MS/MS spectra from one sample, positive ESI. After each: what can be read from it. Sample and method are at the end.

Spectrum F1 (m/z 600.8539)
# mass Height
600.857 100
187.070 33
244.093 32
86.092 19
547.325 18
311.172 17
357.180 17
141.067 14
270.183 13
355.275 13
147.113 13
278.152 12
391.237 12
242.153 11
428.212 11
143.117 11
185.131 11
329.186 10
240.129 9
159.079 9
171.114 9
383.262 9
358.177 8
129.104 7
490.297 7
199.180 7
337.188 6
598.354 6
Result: Fragments with one fitting formula: 147.113 C6H15N2O2+, 143.117 C7H15N2O+. Formula: undetermined. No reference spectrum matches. Observed at 4.6 min.

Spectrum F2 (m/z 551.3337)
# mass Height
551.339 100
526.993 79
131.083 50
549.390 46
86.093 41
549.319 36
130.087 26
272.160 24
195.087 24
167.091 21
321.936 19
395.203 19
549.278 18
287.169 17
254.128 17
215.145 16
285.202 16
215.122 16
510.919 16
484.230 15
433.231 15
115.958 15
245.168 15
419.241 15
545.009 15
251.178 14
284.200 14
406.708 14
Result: Fragments with one fitting formula: 167.091 C6H15O5+. Formula: undetermined. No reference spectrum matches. Observed at 4.7 min.

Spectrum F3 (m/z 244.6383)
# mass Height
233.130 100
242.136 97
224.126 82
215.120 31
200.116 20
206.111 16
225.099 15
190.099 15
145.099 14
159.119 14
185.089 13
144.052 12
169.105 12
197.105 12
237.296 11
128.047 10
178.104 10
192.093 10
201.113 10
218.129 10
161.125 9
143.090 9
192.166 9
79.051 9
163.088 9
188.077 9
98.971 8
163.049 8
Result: Formula: undetermined. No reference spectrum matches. Observed at 5.2 min.

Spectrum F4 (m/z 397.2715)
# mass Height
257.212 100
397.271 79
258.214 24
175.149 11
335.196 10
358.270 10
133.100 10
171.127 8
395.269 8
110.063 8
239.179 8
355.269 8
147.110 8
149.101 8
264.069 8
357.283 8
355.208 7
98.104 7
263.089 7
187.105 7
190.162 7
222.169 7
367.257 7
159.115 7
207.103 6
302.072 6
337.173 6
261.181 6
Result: Ion formula C24H38NaO3+; adduct and structure open. Another ion of the same compound would help confirm this. Observed at 5.7 min.

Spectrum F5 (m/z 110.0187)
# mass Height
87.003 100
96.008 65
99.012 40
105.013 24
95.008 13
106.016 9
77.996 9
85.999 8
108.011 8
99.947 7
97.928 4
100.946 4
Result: Likely magnesium adduct ion: MgC2H7O2Na+. Observed at 6.2 min.

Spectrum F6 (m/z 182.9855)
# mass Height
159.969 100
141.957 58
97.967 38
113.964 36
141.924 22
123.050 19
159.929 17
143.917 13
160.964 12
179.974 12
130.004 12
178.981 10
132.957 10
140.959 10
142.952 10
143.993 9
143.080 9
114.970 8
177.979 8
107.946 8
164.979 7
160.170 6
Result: Likely inorganic or metal-containing ion. Observed at 6.5 min.

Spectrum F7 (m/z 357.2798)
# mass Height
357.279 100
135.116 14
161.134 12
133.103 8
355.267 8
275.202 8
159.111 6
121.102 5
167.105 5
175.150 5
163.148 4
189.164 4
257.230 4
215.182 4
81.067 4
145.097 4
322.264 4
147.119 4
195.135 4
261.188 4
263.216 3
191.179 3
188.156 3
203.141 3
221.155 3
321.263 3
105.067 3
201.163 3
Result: Ion formula C24H37O2+; adduct and structure open. Observed at 6.8 min.

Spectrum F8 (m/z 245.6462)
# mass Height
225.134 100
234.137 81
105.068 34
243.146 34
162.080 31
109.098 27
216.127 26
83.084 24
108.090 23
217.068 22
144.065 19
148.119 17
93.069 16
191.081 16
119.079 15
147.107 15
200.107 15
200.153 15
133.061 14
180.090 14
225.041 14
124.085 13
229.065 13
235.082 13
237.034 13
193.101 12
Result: Formula: undetermined. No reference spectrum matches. Observed at 6.8 min.

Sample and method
Source: Mus musculus
MS platform: maXis
Study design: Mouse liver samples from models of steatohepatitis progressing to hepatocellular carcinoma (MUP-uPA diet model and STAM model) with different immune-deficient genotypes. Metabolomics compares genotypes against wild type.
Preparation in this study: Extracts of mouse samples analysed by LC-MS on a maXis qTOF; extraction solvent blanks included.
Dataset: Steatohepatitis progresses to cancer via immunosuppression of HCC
